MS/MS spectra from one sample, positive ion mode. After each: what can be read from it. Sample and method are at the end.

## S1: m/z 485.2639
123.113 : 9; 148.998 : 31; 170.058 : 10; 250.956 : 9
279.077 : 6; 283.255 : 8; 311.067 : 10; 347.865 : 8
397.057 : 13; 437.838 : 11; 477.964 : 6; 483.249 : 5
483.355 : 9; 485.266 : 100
Tentative composition C23H43NaO7P+. A better scan would help confirm this. tR 7.9 min.

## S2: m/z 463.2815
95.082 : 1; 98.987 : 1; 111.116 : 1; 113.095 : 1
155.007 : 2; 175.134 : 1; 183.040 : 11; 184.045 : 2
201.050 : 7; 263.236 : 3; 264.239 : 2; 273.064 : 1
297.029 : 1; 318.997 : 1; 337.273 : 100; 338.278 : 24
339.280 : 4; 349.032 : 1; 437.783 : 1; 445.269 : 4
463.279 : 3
Tentatively CCCCCC=CCC=CCCCCCCCC(=O)OCC(O)COP(=O)(O)OCC or a related isomer (C23H43O7P, [M+H]+). Class: Glycerophospholipids. (p = 0.52). tR 8.0 min.
Assigned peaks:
- 463.279 C23H44O7P+ precursor
- 337.273 C21H37O3+
- 201.050 C5H14O6P+
- 183.040 C5H12O5P+
Structure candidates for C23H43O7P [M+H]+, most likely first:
- CCCCCC=CCC=CCCCCCCCC(=O)OCC(O)COP(=O)(O)OCC 0.41
- CCCCCC=CCC=CCCCCCCCC(=O)OC(CO)COP(=O)(O)OCC (in silico) 0.05
- none of these 0.54

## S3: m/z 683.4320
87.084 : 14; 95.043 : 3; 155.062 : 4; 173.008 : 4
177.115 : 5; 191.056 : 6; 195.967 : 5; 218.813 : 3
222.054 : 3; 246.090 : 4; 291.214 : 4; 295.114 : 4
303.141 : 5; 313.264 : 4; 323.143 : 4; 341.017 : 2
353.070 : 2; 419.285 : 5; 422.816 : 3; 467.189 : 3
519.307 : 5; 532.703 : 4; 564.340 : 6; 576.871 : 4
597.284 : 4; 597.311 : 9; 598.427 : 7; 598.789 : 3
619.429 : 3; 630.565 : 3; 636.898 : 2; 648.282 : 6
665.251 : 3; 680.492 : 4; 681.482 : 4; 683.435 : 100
Tentative composition C35H64NaO11+. Another ion of the same compound would help confirm this. tR 8.1 min.

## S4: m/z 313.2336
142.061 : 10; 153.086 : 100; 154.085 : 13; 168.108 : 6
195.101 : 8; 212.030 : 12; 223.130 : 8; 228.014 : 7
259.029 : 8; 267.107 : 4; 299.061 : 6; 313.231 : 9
Composition C16H34NaO4+; not identified further. Another ion of the same compound would help confirm this. Much of the strong signal is not assigned to this ion. tR 7.9 min.

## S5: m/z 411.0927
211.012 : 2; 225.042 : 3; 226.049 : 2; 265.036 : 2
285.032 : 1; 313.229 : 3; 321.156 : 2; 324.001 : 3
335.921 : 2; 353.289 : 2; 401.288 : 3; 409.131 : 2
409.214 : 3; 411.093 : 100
Tentative composition C22H16N2NaO5+. A better scan would help confirm this. tR 8.0 min.

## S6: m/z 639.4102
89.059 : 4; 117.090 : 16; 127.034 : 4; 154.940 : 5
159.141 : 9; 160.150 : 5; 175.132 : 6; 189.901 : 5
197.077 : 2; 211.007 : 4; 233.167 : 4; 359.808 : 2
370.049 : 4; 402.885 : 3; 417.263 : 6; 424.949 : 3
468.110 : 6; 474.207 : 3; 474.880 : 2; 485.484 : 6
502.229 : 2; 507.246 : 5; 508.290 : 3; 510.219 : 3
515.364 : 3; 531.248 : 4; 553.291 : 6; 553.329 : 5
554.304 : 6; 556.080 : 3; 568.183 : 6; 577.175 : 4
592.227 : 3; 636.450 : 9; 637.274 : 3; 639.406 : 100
Tentative composition C33H60NaO10+. A better scan would help confirm this. tR 8.1 min.

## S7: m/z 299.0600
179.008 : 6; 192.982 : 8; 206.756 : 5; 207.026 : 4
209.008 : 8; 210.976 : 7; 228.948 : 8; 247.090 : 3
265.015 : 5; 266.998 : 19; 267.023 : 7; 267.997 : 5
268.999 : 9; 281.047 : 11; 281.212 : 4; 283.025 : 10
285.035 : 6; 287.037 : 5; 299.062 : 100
Tentative composition C20H12OP+. May be an in-source fragment. tR 7.9 min.

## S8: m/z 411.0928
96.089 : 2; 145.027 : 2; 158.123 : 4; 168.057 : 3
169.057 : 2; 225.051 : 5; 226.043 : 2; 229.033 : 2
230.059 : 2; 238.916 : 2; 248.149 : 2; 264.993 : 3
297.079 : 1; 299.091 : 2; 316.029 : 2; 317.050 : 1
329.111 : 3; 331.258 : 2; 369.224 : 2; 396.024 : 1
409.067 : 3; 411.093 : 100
Tentative composition C22H16N2NaO5+. A better scan would help confirm this. tR 8.0 min.

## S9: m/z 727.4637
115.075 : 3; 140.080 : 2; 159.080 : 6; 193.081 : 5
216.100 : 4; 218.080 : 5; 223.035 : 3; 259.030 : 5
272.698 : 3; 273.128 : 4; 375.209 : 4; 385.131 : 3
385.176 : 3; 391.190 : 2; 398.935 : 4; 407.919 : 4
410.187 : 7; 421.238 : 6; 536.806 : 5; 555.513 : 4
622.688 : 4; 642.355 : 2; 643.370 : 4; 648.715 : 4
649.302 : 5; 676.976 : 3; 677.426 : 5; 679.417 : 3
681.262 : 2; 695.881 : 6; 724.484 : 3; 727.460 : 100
Tentative composition C39H67O12+. A better scan would help confirm this. tR 8.1 min.

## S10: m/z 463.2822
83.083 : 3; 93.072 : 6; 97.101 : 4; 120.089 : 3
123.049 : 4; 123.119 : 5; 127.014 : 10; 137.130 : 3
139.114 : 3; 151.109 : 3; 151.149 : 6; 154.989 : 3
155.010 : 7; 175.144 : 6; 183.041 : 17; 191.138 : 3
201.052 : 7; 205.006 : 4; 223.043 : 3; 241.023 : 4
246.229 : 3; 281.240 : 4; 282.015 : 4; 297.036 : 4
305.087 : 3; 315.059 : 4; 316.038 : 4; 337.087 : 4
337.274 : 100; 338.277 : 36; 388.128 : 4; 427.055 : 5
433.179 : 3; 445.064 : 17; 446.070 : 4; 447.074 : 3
Tentatively CCCCCC=CCC=CCCCCCCCC(=O)OCC(O)COP(=O)(O)OCC or a related isomer (C23H43O7P, [M+H]+). Class: Glycerophospholipids. (p = 0.68). tR 8.0 min.
Assigned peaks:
- 337.274 C21H37O3+
- 201.052 C5H14O6P+
- 183.041 C5H12O5P+
- 155.010 C3H8O5P+
- 151.149 C11H19+
- 127.014 C2H8O4P+
- 97.101 C7H13+
Structure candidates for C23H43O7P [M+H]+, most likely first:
- CCCCCC=CCC=CCCCCCCCC(=O)OCC(O)COP(=O)(O)OCC 0.68
- none of these 0.32

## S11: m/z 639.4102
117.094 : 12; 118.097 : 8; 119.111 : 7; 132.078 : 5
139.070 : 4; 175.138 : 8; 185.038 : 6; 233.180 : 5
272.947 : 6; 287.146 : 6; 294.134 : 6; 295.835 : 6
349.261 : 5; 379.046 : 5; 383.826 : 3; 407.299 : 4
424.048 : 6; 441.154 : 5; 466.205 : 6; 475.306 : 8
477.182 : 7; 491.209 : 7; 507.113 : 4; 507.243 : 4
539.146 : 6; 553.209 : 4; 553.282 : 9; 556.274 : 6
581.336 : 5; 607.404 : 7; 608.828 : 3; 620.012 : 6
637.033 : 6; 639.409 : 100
Tentative composition C33H60NaO10+. A better scan would help confirm this. tR 8.1 min.

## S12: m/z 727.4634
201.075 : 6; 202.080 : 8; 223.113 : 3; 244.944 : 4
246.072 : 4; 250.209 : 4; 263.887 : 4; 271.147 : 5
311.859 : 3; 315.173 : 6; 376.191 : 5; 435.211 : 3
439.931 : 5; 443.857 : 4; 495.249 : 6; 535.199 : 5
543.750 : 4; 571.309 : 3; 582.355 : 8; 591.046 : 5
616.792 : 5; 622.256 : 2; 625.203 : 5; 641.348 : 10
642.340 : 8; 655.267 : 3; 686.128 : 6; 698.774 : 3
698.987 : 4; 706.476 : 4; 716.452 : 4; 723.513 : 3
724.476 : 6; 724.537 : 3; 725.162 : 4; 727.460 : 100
Tentative composition C39H67O12+. A better scan would help confirm this. tR 8.1 min.

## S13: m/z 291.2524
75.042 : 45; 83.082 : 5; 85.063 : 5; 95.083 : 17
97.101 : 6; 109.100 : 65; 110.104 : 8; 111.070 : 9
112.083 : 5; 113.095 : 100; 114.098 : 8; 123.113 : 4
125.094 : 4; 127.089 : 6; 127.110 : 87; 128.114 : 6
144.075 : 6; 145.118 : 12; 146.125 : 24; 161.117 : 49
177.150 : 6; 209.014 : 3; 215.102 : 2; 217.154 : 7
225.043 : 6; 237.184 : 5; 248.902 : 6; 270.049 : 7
[M+H]+ of C16H34O4; best candidate, uncertain: Luperox 101, CC(C)(C)OOC(C)(C)CCC(C)(C)OOC(C)(C)C. A better scan would help confirm this. (p = 0.61). tR 7.9 min.
Assigned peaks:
- 161.117 C8H17O3+
- 127.110 C8H15O+
- 113.095 C7H13O+
- 109.100 C8H13+
- 97.101 C7H13+
- 85.063 C5H9O+
Structure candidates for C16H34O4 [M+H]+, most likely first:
- Luperox 101, CC(C)(C)OOC(C)(C)CCC(C)(C)OOC(C)(C)C 0.61
- none of these 0.39

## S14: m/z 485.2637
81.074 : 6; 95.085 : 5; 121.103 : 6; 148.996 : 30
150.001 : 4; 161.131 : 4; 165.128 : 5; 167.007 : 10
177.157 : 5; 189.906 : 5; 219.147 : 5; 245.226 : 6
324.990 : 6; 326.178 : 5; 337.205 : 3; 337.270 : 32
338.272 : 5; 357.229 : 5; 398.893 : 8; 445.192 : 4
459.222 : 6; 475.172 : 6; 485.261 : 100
Tentatively CCCCCC=CCC=CCCCCCCCC(=O)OCC(O)COP(=O)(O)OCC or a related isomer (C23H43O7P, [M+Na]+). (p = 0.67). tR 7.9 min.
Assigned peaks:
- 485.261 C23H43NaO7P+ precursor
- 337.270 C19H38NaO3+
- 245.226 C18H29+
- 167.007 C2H9NaO5P+
- 165.128 C11H17O+
- 161.131 C12H17+
- 148.996 C2H7NaO4P+
- 95.085 C7H11+
Structure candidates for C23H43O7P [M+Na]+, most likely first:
- CCCCCC=CCC=CCCCCCCCC(=O)OCC(O)COP(=O)(O)OCC 0.67
- none of these 0.33

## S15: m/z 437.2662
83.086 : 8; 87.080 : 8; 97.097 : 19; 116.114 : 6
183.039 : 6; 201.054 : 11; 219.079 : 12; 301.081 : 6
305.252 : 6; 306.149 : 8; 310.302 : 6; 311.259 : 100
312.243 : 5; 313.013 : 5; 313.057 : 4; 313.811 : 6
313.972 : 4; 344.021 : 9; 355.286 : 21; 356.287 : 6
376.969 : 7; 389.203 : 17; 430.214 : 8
Tentatively the lipid LPA 18:1 (C21H41O7P, [M+H]+). (p = 0.60). tR 8.1 min.
Assigned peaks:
- 355.286 C21H39O4+ (loss of H3O3P)
- 311.259 C19H35O3+
- 87.080 C5H11O+
- 83.086 C6H11+

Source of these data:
Organism: Citrus sinensis
MS platform: maXis 4G
Preparation in this study: Leaf tissue extracted with ethanol; LC-MS on a maXis 4G QTOF, plate-based runs with ethanol blanks and pooled QC injections.
Study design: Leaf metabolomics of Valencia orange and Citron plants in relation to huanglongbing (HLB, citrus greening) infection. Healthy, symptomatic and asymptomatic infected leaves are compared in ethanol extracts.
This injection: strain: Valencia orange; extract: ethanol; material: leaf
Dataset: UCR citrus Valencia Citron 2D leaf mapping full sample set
